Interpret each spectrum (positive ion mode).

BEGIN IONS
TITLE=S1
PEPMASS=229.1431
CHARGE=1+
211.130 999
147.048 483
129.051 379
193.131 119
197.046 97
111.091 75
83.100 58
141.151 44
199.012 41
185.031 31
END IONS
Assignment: Tentative composition C12H21O4+. This scan alone may not settle the call. RT 15.9 min.

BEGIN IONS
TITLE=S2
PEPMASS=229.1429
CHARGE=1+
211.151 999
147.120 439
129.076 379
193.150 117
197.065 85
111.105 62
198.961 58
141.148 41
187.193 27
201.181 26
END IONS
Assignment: The ion is C12H21O4+. This scan alone may not settle the call. Some main peaks are unassigned, so the spectrum may be mixed. RT 15.5 min.

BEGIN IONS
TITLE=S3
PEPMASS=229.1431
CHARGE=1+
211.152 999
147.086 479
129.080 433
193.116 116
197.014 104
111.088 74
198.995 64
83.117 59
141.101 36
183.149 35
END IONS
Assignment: The ion is C12H21O4+. This scan alone may not settle the call. Some main peaks are unassigned, so the spectrum may be mixed. RT 15.7 min.

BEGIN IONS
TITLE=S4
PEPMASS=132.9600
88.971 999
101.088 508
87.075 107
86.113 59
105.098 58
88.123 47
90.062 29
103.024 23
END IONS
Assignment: Reads as inorganic or metal-containing ion. This scan alone may not settle the call. Confidence 0.78. RT 16.0 min.

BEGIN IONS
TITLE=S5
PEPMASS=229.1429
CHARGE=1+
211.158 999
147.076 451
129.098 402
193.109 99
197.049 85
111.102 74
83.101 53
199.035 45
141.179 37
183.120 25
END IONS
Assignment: Tentative composition C12H21O4+. This scan alone may not settle the call. Some main peaks are unassigned, so the spectrum may be mixed. RT 15.9 min.

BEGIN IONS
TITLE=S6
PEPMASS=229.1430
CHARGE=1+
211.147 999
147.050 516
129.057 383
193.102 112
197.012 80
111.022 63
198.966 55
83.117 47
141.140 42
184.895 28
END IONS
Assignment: Tentative composition C12H21O4+. This scan alone may not settle the call. Some main peaks are unassigned, so the spectrum may be mixed. RT 15.7 min.

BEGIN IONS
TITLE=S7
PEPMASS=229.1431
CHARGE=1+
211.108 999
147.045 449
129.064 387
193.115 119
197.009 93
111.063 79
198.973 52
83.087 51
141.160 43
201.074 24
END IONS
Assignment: Tentative composition C12H21O4+. This scan alone may not settle the call. Some main peaks are unassigned, so the spectrum may be mixed. RT 16.0 min.

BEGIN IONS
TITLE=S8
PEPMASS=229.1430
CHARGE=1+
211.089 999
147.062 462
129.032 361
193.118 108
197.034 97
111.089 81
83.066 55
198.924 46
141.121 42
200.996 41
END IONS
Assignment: The ion is C12H21O4+. This scan alone may not settle the call. Some main peaks are unassigned, so the spectrum may be mixed. RT 15.9 min.

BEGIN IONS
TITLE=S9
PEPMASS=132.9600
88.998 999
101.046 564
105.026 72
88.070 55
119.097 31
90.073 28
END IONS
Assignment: Reads as inorganic or metal-containing ion. This scan alone may not settle the call. Confidence 0.78. RT 15.5 min.

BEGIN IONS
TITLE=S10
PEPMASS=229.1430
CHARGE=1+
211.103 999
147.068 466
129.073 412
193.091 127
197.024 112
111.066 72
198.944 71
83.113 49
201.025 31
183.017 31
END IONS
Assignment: The ion is C12H21O4+. This scan alone may not settle the call. Some main peaks are unassigned, so the spectrum may be mixed. RT 15.8 min.

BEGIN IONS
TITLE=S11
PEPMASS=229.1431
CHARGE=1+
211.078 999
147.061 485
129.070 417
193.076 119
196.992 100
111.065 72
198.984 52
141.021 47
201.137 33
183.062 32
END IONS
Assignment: The ion is C12H21O4+. This scan alone may not settle the call. Some main peaks are unassigned, so the spectrum may be mixed. RT 15.8 min.

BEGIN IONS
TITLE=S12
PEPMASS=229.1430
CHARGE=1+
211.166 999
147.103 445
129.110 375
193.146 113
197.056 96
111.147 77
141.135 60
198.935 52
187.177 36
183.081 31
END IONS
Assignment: Tentative composition C12H21O4+. This scan alone may not settle the call. Some main peaks are unassigned, so the spectrum may be mixed. RT 15.6 min.

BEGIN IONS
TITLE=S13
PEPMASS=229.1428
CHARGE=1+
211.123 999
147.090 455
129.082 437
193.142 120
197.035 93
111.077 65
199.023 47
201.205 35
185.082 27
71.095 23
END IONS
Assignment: Tentative composition C12H21O4+. This scan alone may not settle the call. Some main peaks are unassigned, so the spectrum may be mixed. RT 15.7 min.

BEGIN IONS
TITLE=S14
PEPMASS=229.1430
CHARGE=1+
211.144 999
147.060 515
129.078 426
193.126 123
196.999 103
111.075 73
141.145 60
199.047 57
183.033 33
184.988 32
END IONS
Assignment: Tentative composition C12H21O4+. This scan alone may not settle the call. Some main peaks are unassigned, so the spectrum may be mixed. RT 15.6 min.

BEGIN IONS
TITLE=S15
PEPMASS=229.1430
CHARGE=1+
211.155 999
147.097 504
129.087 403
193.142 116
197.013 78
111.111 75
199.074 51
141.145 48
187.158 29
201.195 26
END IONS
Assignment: Tentative composition C12H21O4+. This scan alone may not settle the call. Some main peaks are unassigned, so the spectrum may be mixed. RT 15.7 min.

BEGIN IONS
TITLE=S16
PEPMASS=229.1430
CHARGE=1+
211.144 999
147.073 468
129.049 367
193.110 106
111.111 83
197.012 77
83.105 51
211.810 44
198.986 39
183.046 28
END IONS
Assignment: Tentative composition C12H21O4+. This scan alone may not settle the call. Some main peaks are unassigned, so the spectrum may be mixed. RT 15.7 min.

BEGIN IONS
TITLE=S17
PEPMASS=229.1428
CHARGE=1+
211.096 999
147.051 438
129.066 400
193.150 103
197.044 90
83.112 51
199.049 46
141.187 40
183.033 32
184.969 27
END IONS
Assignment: Tentative composition C12H21O4+. This scan alone may not settle the call. Some main peaks are unassigned, so the spectrum may be mixed. RT 15.5 min.

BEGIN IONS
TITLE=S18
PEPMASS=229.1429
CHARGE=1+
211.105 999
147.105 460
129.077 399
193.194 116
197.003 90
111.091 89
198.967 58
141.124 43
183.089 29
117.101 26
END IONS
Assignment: The ion is C12H21O4+. This scan alone may not settle the call. Some main peaks are unassigned, so the spectrum may be mixed. RT 15.5 min.

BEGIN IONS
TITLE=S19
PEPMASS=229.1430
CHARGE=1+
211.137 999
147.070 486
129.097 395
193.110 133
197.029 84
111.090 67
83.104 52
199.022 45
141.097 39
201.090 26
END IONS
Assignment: Tentative composition C12H21O4+. This scan alone may not settle the call. Some main peaks are unassigned, so the spectrum may be mixed. RT 15.9 min.

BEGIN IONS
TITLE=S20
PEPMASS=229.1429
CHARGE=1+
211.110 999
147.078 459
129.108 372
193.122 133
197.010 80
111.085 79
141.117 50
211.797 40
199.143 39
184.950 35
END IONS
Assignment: Tentative composition C12H21O4+. This scan alone may not settle the call. Some main peaks are unassigned, so the spectrum may be mixed. RT 15.6 min.

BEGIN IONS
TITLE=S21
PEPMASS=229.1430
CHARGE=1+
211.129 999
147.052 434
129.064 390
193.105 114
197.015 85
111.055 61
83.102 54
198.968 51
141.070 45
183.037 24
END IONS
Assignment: Tentative composition C12H21O4+. This scan alone may not settle the call. RT 15.8 min.

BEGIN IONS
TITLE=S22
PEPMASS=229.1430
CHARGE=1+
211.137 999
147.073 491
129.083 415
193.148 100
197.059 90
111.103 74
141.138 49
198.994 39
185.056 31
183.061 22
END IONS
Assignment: Tentative composition C12H21O4+. This scan alone may not settle the call. Some main peaks are unassigned, so the spectrum may be mixed. RT 15.9 min.

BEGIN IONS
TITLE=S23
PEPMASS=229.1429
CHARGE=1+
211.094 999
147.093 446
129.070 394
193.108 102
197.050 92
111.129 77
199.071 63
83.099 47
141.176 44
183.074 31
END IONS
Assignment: Tentative composition C12H21O4+. This scan alone may not settle the call. Some main peaks are unassigned, so the spectrum may be mixed. RT 15.9 min.

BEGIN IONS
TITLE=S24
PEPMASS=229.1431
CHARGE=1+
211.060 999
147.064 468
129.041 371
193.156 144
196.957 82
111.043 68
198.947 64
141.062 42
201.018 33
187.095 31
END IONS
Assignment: The ion is C12H21O4+. This scan alone may not settle the call. Some main peaks are unassigned, so the spectrum may be mixed. RT 15.8 min.

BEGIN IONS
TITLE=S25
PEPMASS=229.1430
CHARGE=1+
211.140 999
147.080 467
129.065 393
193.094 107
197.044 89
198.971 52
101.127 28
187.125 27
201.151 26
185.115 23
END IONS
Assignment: Tentative composition C12H21O4+. This scan alone may not settle the call. Some main peaks are unassigned, so the spectrum may be mixed. RT 15.6 min.

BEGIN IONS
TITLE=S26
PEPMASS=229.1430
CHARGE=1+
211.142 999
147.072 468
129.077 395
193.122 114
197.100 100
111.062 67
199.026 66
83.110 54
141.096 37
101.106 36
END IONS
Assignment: Tentative composition C12H21O4+. This scan alone may not settle the call. Some main peaks are unassigned, so the spectrum may be mixed. RT 15.8 min.

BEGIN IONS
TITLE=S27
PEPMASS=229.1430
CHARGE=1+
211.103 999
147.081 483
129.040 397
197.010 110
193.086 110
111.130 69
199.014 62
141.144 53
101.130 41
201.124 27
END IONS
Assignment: Tentative composition C12H21O4+. This scan alone may not settle the call. Some main peaks are unassigned, so the spectrum may be mixed. RT 16.0 min.

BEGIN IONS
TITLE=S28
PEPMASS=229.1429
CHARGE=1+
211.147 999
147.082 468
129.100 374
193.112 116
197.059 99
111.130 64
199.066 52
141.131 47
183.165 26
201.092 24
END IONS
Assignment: Tentative composition C12H21O4+. This scan alone may not settle the call. Some main peaks are unassigned, so the spectrum may be mixed. RT 15.6 min.

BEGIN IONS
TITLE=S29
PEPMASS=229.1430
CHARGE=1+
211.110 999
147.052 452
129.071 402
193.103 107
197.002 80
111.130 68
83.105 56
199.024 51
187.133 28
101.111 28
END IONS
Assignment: The ion is C12H21O4+. This scan alone may not settle the call. Some main peaks are unassigned, so the spectrum may be mixed. RT 15.7 min.

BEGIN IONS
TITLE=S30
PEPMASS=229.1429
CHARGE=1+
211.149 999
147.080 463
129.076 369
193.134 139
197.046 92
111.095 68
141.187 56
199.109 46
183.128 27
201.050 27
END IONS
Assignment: Tentative composition C12H21O4+. This scan alone may not settle the call. Some main peaks are unassigned, so the spectrum may be mixed. RT 15.6 min.

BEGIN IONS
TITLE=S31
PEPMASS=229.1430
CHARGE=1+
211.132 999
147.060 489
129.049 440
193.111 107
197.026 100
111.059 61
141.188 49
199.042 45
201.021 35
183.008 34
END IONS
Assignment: Tentative composition C12H21O4+. This scan alone may not settle the call. Some main peaks are unassigned, so the spectrum may be mixed. RT 16.0 min.

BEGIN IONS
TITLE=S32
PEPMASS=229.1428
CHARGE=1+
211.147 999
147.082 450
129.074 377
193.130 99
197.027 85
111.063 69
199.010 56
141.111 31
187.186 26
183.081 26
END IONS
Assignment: Tentative composition C12H21O4+. This scan alone may not settle the call. Some main peaks are unassigned, so the spectrum may be mixed. RT 15.5 min.

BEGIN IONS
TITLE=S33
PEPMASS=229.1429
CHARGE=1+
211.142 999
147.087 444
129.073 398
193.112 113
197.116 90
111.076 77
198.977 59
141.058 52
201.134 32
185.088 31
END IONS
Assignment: Tentative composition C12H21O4+. This scan alone may not settle the call. Some main peaks are unassigned, so the spectrum may be mixed. RT 15.5 min.

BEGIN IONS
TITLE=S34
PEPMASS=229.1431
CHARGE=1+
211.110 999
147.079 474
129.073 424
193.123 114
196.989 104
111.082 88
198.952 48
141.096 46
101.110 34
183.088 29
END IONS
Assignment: The ion is C12H21O4+. This scan alone may not settle the call. Some main peaks are unassigned, so the spectrum may be mixed. RT 15.8 min.

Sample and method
Species: Homo sapiens
Acquired on: LTQ Orbitrap Velos (Thermo Scientific)
Study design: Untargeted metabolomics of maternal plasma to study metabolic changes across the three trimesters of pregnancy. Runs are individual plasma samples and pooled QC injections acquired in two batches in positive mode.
Material: maternal plasma
Project: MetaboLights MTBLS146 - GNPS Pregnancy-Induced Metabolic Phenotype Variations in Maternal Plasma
